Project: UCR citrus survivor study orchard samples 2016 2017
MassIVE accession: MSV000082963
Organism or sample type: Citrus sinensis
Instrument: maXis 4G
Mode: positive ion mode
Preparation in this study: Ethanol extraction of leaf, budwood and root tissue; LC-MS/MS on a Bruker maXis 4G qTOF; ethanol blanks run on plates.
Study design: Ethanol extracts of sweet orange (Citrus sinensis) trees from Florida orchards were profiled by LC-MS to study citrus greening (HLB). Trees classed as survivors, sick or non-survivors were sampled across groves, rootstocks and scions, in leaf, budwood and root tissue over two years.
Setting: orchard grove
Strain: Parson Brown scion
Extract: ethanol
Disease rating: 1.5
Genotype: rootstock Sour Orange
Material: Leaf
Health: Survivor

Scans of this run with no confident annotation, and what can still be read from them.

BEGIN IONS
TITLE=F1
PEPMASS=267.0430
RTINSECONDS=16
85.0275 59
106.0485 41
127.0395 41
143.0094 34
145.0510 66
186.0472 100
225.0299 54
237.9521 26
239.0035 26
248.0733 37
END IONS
Small ions: 106.0485 C3H8NO3+. No formula scored well. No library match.

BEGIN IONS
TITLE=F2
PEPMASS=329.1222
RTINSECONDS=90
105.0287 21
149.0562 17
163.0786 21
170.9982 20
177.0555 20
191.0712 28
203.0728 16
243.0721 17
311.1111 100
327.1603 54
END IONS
Ion formula probably C15H21O8+. Much of the strong signal is not assigned to this ion.

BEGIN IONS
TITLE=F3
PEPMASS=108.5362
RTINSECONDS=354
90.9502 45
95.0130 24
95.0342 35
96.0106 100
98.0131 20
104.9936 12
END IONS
No formula scored well. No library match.

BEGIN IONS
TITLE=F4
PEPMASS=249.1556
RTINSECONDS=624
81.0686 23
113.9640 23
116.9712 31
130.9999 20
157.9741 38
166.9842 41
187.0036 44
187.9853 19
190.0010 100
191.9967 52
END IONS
No formula scored well. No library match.

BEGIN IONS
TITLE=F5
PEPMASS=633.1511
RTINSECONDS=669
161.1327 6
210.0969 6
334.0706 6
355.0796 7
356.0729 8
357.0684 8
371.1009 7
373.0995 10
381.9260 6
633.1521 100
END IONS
Small ions: 161.1327 C12H17+. No formula scored well. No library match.

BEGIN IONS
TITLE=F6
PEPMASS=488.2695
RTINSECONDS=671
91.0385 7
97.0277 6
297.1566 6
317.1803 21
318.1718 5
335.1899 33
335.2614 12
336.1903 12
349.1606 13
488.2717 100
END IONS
Small ions: 91.0385 C3H7O3+. No formula scored well. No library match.

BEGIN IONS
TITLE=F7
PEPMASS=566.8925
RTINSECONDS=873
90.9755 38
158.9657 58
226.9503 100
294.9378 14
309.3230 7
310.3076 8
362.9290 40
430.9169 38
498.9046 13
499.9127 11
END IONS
Reads as inorganic or metal-containing ion. (p = 0.80)

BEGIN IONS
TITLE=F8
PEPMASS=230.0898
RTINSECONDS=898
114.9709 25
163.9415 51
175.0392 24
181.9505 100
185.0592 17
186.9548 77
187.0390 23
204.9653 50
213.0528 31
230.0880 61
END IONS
Ion formula probably C14H13O3+. What was isolated is the M+1 isotope of that ion.
